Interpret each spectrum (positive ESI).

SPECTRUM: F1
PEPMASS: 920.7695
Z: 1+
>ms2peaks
(267.1544,26);(285.2076,37);(311.2526,27);(337.2996,26);(339.3099,45);
(573.4996,91);(575.5179,463) C41H67O+;(599.5397,286) C40H71O3+;(601.5082,999) C38H67NO4+•;(602.1820,18);
(603.6038,36);(621.4998,285);(623.4966,189);(625.5433,83);(647.4794,39);
(649.5077,62);(885.7504,76);(903.7662,976) C59H101NO5+•
$$$$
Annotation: Best ion formula, uncertain: C59H102NO6+. Likely class: Glycerolipids. (p = 0.89). It comes off at 26.9 min.

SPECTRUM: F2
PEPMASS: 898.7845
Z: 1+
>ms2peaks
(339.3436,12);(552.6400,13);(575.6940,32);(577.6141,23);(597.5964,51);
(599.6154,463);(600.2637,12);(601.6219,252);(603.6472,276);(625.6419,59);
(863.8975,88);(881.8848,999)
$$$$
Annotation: Best ion formula, uncertain: C57H104NO6+. A better scan would help confirm this. Some main peaks are unassigned, so the spectrum may be mixed. It comes off at 27.5 min.

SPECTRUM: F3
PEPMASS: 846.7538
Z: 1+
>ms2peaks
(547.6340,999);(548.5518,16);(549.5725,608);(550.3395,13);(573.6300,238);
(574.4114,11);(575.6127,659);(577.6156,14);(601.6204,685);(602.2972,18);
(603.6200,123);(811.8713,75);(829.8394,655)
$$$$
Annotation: Composition C53H100NO6+; not identified further. A better scan would help confirm this. It comes off at 27.2 min.

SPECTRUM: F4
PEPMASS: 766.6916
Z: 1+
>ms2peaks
(465.5413,12);(467.4480,999) C30H59O3+;(468.0997,26);(493.4881,795);(494.1186,23);
(495.4547,141);(509.5100,11);(521.4979,316);(523.5186,60);(549.5270,335) C36H69O3+;
(577.5444,652);(749.6775,215)
$$$$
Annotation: Best ion formula, uncertain: C47H92NO6+. (p = 0.82). It comes off at 26.7 min.

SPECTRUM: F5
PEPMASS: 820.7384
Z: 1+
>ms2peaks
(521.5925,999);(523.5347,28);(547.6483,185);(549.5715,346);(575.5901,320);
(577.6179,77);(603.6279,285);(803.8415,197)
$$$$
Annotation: Best ion formula, uncertain: C51H98NO6+. A better scan would help confirm this. It comes off at 27.2 min.

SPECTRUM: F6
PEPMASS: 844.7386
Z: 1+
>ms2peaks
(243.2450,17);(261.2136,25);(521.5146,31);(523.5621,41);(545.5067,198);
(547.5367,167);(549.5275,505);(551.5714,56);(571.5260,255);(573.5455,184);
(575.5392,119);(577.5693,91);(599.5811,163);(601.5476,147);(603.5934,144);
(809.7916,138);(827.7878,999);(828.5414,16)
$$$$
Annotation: Composition C53H98NO6+; not identified further. A better scan would help confirm this. It comes off at 27.0 min.

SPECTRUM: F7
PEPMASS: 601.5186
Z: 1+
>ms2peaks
(93.0697,167) C7H9+;(95.0853,647) C7H11+;(97.1010,206) C7H13+;(107.0855,167) C8H11+;(109.1012,423) C8H13+;
(111.1168,94) C8H15+;(121.1012,330) C9H13+;(123.1169,251) C9H15+;(133.1013,100) C10H13+;(135.1170,302) C10H15+;
(137.1326,125) C10H17+;(149.1327,187) C11H17+;(161.1326,95) C12H17+;(163.1483,114) C12H19+;(247.2424,100) C18H31+;
(263.2373,231) C18H31O+;(265.2528,176) C18H33O+;(601.5192,999) C39H69O4+ (precursor)
$$$$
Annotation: Best ion formula, uncertain: C39H69O4+. (p = 0.85). It comes off at 27.3 min.

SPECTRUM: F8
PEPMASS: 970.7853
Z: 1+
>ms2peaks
(269.2282,21);(287.2071,17);(293.2492,22);(311.2365,35);(313.2878,27);
(339.2923,133) C24H37N+•;(385.2687,11);(597.5233,15);(623.5619,128) C39H75O5+;(625.5571,999) C42H73O3+;
(627.5546,59) C38H75O6+;(647.6441,33);(649.5761,479) C41H77O5+;(651.6334,41);(671.5545,92);
(697.5653,72);(935.7878,39);(953.8300,491)
$$$$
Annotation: Best ion formula, uncertain: C63H104NO6+. (p = 0.50). It comes off at 26.8 min.

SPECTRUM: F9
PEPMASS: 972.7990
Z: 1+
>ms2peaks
(269.2268,35);(287.2884,23);(293.2174,20);(311.2506,33);(341.3622,202);
(385.3110,11);(597.5508,12);(625.5969,18);(627.6337,999) C43H81NO+•;(629.6439,39);
(649.6444,14);(651.6469,496) C46H83O+;(653.6511,27);(669.6453,13);(671.5861,156) C43H77NO4+•;
(912.8538,11);(937.9797,27);(955.9078,440)
$$$$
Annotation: Composition C63H106NO6+; not identified further. Likely class: Glycerolipids. A better scan would help confirm this. (p = 0.97). It comes off at 27.4 min.

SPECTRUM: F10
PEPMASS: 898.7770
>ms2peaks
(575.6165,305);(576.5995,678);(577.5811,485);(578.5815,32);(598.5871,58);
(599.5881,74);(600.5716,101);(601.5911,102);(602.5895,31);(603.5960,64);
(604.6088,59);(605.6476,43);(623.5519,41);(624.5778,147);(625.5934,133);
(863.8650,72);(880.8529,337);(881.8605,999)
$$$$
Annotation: Best ion formula, uncertain: C57H102NO6+. The selected precursor is its M+2 isotope peak. It comes off at 27.2 min.

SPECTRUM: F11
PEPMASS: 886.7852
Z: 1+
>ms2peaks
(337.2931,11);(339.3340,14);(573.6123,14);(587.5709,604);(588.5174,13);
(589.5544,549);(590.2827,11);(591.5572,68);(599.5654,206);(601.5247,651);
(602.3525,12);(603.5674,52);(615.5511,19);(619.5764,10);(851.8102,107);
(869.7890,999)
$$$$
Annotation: Best ion formula, uncertain: C56H104NO6+. It comes off at 27.5 min.

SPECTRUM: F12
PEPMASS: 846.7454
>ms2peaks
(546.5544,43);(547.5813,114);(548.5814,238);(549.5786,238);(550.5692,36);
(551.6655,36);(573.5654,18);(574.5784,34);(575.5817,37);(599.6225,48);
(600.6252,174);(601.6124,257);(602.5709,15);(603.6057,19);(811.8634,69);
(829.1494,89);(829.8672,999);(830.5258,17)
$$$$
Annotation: Best ion formula, uncertain: C53H98NO6+. The selected precursor is its M+2 isotope peak. It comes off at 26.8 min.

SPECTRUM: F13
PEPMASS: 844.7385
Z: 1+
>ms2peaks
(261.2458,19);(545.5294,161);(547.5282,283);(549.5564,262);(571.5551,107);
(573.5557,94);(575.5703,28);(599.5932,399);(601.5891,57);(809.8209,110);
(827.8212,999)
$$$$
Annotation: Composition C53H98NO6+; not identified further. A better scan would help confirm this. It comes off at 26.9 min.

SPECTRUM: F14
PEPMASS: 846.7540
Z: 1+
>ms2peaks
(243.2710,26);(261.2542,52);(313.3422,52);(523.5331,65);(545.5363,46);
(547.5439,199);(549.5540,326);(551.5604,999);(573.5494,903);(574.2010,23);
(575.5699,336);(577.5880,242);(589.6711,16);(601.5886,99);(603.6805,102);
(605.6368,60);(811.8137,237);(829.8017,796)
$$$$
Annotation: Composition C53H100NO6+; not identified further. A better scan would help confirm this. It comes off at 27.5 min.

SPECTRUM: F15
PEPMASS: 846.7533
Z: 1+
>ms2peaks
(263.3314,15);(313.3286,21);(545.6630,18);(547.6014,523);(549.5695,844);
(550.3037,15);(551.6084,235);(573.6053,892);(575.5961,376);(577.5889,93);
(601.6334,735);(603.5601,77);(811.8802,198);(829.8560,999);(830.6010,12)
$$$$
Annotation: Composition C53H100NO6+; not identified further. A better scan would help confirm this. It comes off at 27.4 min.

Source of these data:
Sample origin: Homo sapiens
Mass spectrometer: LTQ Velos ETD
This injection: material: blood plasma; method: LC-MS/MS lipidomics positive mode; clinical group: undiagnosed disease network participant (proband or relative)
Title: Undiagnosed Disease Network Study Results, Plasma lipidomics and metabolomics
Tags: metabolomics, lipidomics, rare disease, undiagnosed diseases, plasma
